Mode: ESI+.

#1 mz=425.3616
105.0700 | 32 (C8H9+); 107.0851 | 17 (C8H11+); 109.0649 | 100 (C7H9O+); 109.1013 | 54 (C8H13+); 111.0415 | 15; 113.0954 | 11 (C7H13O+); 119.0843 | 10 (C9H11+); 121.0994 | 22; 123.0419 | 11; 123.0801 | 13 (C8H11O+); 127.0759 | 30; 135.1143 | 17; 149.1323 | 13 (C11H17+); 155.0702 | 18 (C8H11O3+); 157.1002 | 14 (C12H13+); 159.1172 | 15; 197.1322 | 10 (C15H17+); 203.1423 | 10 (C14H19O+)
What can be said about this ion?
Ion formula probably C26H49O4+. Confidence 0.81. Retention time: 12.9 min.

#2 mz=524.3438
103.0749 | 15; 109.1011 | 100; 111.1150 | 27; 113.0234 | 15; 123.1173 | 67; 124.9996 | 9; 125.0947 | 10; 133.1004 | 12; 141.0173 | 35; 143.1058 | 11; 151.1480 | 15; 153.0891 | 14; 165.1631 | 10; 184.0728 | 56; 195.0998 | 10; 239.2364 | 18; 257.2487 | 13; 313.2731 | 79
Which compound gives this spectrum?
Low-mass fragments fit 165.1631 C12H21+, 143.1058 C8H15O2+, 109.1011 C8H13+, 103.0749 C5H11O2+. Retention time: 12.8 min.

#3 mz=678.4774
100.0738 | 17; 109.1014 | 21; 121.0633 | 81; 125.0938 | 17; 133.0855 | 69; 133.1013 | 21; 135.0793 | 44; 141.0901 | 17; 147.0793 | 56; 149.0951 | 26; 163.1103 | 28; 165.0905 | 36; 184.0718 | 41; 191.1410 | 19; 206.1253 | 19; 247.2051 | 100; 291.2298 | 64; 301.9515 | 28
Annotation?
Low-mass fragments fit 165.0905 C10H13O2+, 149.0951 C10H13O+, 141.0901 C8H13O2+. Retention time: 12.7 min.

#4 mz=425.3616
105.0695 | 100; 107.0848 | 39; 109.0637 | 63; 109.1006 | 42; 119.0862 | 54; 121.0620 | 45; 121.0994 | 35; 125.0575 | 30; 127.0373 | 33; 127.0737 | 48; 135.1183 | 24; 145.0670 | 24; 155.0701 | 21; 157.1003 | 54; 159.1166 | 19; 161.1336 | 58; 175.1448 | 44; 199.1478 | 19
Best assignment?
Ion formula probably C26H49O4+. Retention time: 12.7 min.

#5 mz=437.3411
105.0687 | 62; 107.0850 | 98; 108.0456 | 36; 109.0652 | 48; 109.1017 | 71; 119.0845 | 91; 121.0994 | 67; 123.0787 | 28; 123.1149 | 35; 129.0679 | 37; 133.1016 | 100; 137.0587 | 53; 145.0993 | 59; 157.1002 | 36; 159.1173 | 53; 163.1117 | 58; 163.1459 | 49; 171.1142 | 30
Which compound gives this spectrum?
The ion is C30H45O2+. Retention time: 12.7 min.

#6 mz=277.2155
107.0485 | 8 (C7H7O+ (loss of C11H22O)); 107.0857 | 100 (C8H11+ (loss of C10H18O2)); 109.0650 | 7 (C7H9O+ (loss of C11H20O)); 117.0667 | 21; 119.0855 | 38 (C9H11+ (loss of C9H18O2)); 120.0440 | 16; 121.1013 | 40; 135.0982 | 39; 137.0604 | 20; 138.0556 | 29; 141.0701 | 40 (C11H9+ (loss of C7H20O2)); 142.0775 | 11 (C11H10+•); 145.0645 | 26 (C10H9O+ (loss of C8H20O)); 148.0900 | 19; 151.1092 | 40; 157.0992 | 7; 203.0874 | 8; 249.0325 | 15
Annotation?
Ion formula probably C18H29O2+. Confidence 0.71. Retention time: 12.6 min.

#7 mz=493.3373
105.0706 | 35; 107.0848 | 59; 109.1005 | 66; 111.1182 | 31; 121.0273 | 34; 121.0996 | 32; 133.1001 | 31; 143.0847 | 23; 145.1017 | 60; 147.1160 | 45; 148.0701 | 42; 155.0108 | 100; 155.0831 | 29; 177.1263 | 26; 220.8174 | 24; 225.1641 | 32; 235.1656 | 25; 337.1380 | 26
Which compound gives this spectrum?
Low-mass fragments fit 147.1160 C11H15+, 143.0847 C11H11+, 109.1005 C8H13+, 107.0848 C8H11+. Retention time: 12.9 min.

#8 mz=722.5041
107.0850 | 13 (C8H11+); 119.0856 | 19 (C9H11+); 121.0633 | 29 (C8H9O+); 127.1499 | 15; 133.0860 | 100; 135.1142 | 15; 147.0796 | 38 (C10H11O+); 151.1100 | 27 (C10H15O+); 163.1106 | 17 (C11H15O+); 165.0901 | 12 (C10H13O2+); 175.0968 | 11; 177.1091 | 15; 211.1311 | 10 (C12H19O3+); 247.2029 | 41; 291.2291 | 58; 335.2181 | 15; 339.1260 | 10 (C13H23O10+); 722.4946 | 12 (C37H72NO12+ (precursor))
Annotation?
C37H72NO12+; most likely C37H68O12 as [M+NH4]+. No structure assigned. Likely class: Phenol ethers. Confidence 0.77. Retention time: 12.7 min.
Candidates for C37H68O12 [M+NH4]+, with the chance of each: CCCCCCCCCc1ccc(OCCOCCOCCOCCOCCOCCOCCOCCOCCOCCOCCO)cc1 0.45 | other 0.55

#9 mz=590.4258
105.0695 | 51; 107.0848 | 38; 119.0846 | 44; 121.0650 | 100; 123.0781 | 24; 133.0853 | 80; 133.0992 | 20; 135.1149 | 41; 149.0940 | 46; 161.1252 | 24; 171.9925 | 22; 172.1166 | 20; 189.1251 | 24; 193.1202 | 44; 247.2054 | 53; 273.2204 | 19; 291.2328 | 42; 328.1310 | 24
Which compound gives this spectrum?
Ion formula probably C31H60NO9+. The call may need more than this one scan. Retention time: 12.8 min.

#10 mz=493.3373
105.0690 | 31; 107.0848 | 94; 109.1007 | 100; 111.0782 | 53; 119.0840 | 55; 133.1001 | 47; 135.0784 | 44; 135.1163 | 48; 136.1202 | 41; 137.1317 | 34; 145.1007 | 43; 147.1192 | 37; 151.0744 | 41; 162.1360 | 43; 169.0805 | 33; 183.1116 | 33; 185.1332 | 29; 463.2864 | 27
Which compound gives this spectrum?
Low-mass fragments fit 145.1007 C11H13+, 137.1317 C10H17+, 135.1163 C10H15+, 109.1007 C8H13+, 107.0848 C8H11+, 105.0690 C8H9+. Retention time: 12.8 min.

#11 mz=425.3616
105.0695 | 24 (C8H9+); 107.0848 | 100 (C8H11+); 109.0258 | 34; 109.0649 | 91 (C7H9O+); 109.1004 | 34 (C8H13+); 119.0840 | 28 (C9H11+); 121.0651 | 25 (C8H9O+); 121.0998 | 29; 125.0577 | 18; 133.1005 | 19; 143.0847 | 18 (C11H11+); 145.1007 | 37 (C11H13+); 155.0701 | 20 (C8H11O3+); 159.1163 | 23 (C12H15+); 173.0964 | 33; 183.1161 | 20 (C14H15+); 185.0961 | 44; 199.1481 | 23 (C15H19+)
What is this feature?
Ion formula probably C26H49O4+. Confidence 0.59. Retention time: 12.8 min.

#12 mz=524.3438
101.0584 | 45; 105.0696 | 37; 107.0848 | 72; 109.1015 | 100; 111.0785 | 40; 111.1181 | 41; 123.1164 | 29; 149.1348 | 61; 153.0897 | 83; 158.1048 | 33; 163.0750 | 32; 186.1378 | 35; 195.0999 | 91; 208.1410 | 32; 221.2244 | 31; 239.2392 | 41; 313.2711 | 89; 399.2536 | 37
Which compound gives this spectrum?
Low-mass fragments fit 123.1164 C9H15+, 107.0848 C8H11+, 105.0696 C8H9+. Retention time: 12.9 min.

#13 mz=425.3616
105.0698 | 64 (C8H9+); 107.0848 | 51 (C8H11+); 109.0642 | 100 (C7H9O+); 109.1012 | 47 (C8H13+); 117.0706 | 29; 119.0849 | 44 (C9H11+); 121.1001 | 67; 127.0734 | 32; 133.1013 | 28; 135.1177 | 39; 145.1015 | 33; 155.0681 | 40; 157.1013 | 22 (C12H13+); 161.0946 | 21 (C11H13O+); 178.0846 | 21; 187.1473 | 37 (C14H19+); 189.1254 | 24; 213.1282 | 26
Which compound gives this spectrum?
Ion formula probably C26H49O4+. Confidence 0.59. Retention time: 12.6 min.

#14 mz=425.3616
101.0585 | 21 (C5H9O2+); 105.0697 | 42 (C8H9+); 107.0856 | 50 (C8H11+); 109.0635 | 100 (C7H9O+); 109.1016 | 82 (C8H13+); 119.0847 | 39 (C9H11+); 123.0782 | 31; 123.1164 | 30 (C9H15+); 127.0752 | 63 (C7H11O2+); 143.0843 | 30 (C11H11+); 147.1187 | 35; 153.0916 | 20; 155.0703 | 42 (C8H11O3+); 159.1172 | 36; 187.1474 | 36 (C14H19+); 199.1477 | 27 (C15H19+); 225.1600 | 25; 323.1946 | 26
What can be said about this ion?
Ion formula probably C26H49O4+. Confidence 0.85. Retention time: 12.9 min.
Candidates for C26H48O4 [M+H]+, with the chance of each: DINCH, CC(C)CCCCCCOC(=O)C1CCCCC1C(=O)OCCCCCCC(C)C 0.16 | CC(C)(CO)CCCCC1CCC(C=CC2CCC(CCCCC(C)(C)CO)O2)O1 0.05 | CC(C)(CO)CCCC1CCCC(C=CC2CCCC(CCCC(C)(C)CO)O2)O1 0.04 | other 0.75

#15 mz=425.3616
105.0696 | 43 (C8H9+); 107.0851 | 31 (C8H11+); 109.0279 | 25 (C6H5O2+); 109.0648 | 100 (C7H9O+); 109.1010 | 24 (C8H13+); 119.0853 | 52 (C9H11+); 121.0996 | 43; 127.0737 | 57; 131.0832 | 24; 133.1007 | 27; 135.1164 | 33 (C10H15+); 137.1310 | 40 (C10H17+); 141.0656 | 27; 145.1005 | 39 (C11H13+); 155.0702 | 42 (C8H11O3+); 155.0862 | 26; 173.0956 | 59 (C12H13O+); 195.1146 | 30
What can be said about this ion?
Ion formula probably C26H49O4+. Confidence 0.57. Retention time: 12.7 min.

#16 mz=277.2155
105.0700 | 72 (C8H9+ (loss of C10H20O2)); 107.0848 | 100 (C8H11+ (loss of C10H18O2)); 108.0572 | 19 (C7H8O+•); 109.1014 | 8 (C8H13+ (loss of C10H16O2)); 117.0680 | 32; 119.0841 | 36 (C9H11+ (loss of C9H18O2)); 120.0781 | 7; 121.0994 | 23; 131.0466 | 5; 139.9836 | 7; 142.0775 | 8; 143.0847 | 10 (C11H11+ (loss of C7H18O2)); 145.0602 | 14; 145.0975 | 19; 147.0780 | 12; 147.1164 | 9 (C11H15+ (loss of C7H14O2)); 151.1093 | 10; 159.1162 | 8 (C12H15+ (loss of C6H14O2))
What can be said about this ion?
The ion is C18H29O2+. A better scan would help confirm this. Confidence 0.95. Retention time: 12.7 min.

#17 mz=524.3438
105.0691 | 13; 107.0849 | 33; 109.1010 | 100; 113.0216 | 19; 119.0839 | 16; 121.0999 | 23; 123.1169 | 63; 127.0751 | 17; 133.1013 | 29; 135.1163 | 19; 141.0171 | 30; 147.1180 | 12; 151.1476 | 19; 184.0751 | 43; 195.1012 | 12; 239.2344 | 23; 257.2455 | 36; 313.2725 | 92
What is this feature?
Low-mass fragments fit 151.1476 C11H19+, 135.1163 C10H15+, 127.0751 C7H11O2+, 109.1010 C8H13+, 107.0849 C8H11+, 105.0691 C8H9+. Retention time: 12.8 min.

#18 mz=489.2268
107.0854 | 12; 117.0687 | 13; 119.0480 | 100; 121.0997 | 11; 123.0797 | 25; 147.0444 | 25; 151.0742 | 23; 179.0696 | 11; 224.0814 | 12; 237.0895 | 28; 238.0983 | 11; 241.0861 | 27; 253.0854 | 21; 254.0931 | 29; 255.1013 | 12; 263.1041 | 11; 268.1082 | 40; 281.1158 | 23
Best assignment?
Low-mass fragments fit 123.0797 C8H11O+, 117.0687 C9H9+, 107.0854 C8H11+. Retention time: 12.6 min.

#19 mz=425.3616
105.0700 | 60 (C8H9+); 107.0850 | 49 (C8H11+); 109.0288 | 60 (C6H5O2+); 109.0640 | 56 (C7H9O+); 111.0446 | 37; 119.0499 | 30; 119.0845 | 36 (C9H11+); 121.1004 | 100; 145.1000 | 27 (C11H13+); 147.0822 | 25; 147.1159 | 25 (C11H15+); 155.0691 | 43 (C8H11O3+); 155.0874 | 29; 171.0794 | 29; 181.1565 | 26; 185.0956 | 39; 189.1605 | 25; 319.2814 | 26
What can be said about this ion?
Ion formula probably C26H49O4+. Confidence 0.86. Retention time: 12.7 min.

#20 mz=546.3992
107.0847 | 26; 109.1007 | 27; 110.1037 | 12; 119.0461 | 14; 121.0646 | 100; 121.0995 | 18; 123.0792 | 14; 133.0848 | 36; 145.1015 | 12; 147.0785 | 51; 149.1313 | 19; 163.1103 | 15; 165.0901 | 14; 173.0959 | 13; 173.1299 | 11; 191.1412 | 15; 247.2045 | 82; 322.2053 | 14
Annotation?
Low-mass fragments fit 149.1313 C11H17+, 121.0646 C8H9O+, 109.1007 C8H13+, 107.0847 C8H11+. Retention time: 12.8 min.

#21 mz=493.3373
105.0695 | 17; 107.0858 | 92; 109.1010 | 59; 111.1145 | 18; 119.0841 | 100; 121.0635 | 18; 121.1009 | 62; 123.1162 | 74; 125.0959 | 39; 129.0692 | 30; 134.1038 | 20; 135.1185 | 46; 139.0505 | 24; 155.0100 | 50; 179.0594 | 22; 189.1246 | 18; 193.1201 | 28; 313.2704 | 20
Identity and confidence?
Low-mass fragments fit 129.0692 C10H9+, 125.0959 C8H13O+, 123.1162 C9H15+, 109.1010 C8H13+, 105.0695 C8H9+. Retention time: 12.8 min.

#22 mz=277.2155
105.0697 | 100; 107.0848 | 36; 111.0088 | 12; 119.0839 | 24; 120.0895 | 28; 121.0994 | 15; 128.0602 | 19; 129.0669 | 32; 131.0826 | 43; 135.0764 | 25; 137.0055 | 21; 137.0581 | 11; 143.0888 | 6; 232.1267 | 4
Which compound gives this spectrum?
The ion is C18H29O2+. Much of the strong signal is not assigned to this ion. Retention time: 12.8 min.

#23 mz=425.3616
105.0691 | 59 (C8H9+); 107.0849 | 83 (C8H11+); 109.0648 | 100 (C7H9O+); 109.1011 | 33 (C8H13+); 119.0855 | 23 (C9H11+); 121.1004 | 45; 127.0747 | 38 (C7H11O2+); 131.0856 | 17 (C10H11+); 133.1005 | 21; 135.1180 | 18; 145.1004 | 19 (C11H13+); 155.0836 | 18; 161.1329 | 26; 173.0959 | 15 (C12H13O+); 181.0985 | 19; 185.0925 | 35; 199.1459 | 20; 210.1813 | 18
What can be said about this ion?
Ion formula probably C26H49O4+. Confidence 0.81. Retention time: 12.8 min.

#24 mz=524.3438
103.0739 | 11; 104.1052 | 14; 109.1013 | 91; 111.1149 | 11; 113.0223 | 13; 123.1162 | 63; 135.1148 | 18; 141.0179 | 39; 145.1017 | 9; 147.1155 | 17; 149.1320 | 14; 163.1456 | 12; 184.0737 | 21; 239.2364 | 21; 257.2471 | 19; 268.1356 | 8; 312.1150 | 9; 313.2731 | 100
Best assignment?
Low-mass fragments fit 149.1320 C11H17+, 147.1155 C11H15+, 141.0179 C6H5O4+, 123.1162 C9H15+, 113.0223 C5H5O3+. Retention time: 12.8 min.

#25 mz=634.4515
119.0846 | 18 (C9H11+); 121.0647 | 63 (C8H9O+); 121.1000 | 13; 133.0647 | 11 (C9H9O+); 133.0849 | 100 (C6H13O3+); 133.1054 | 10; 135.0822 | 22; 137.0945 | 12 (C9H13O+); 147.0789 | 40 (C10H11O+); 149.0942 | 26; 163.1103 | 14 (C11H15O+); 165.0931 | 14; 177.1274 | 15 (C12H17O+); 216.1422 | 12; 219.1363 | 15 (C14H19O2+); 247.2043 | 52 (C17H27O+); 273.2181 | 10; 291.2306 | 39 (C19H31O2+)
Identity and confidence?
Tentatively Nonoxynol-9, CCCCCCCCCc1ccc(OCCOCCOCCOCCOCCOCCOCCOCCOCCO)cc1 (C33H60O10, [M+NH4]+). Likely class: Phenol ethers. Confidence 0.62. Retention time: 12.7 min.
Candidates for C33H60O10 [M+NH4]+, with the chance of each: Nonoxynol-9, CCCCCCCCCc1ccc(OCCOCCOCCOCCOCCOCCOCCOCCOCCO)cc1 0.62 | other 0.38

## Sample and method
Source: Oldenlandia diffusa
Mass spectrometer: 6545 Q-TOF LC/MS
Study design: Herbal medicine extract of Oldenlandia diffusa (BHSSC) was prepared with 50% ethanol and profiled by LC-Q-TOF in positive ion mode. Five replicate data-dependent acquisition runs are provided with no comparison groups.
Preparation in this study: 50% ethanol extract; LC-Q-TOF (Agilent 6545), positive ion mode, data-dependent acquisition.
Extract: 50% ethanol
Material: herbal medicine (traditional Chinese medicine) extract
Study: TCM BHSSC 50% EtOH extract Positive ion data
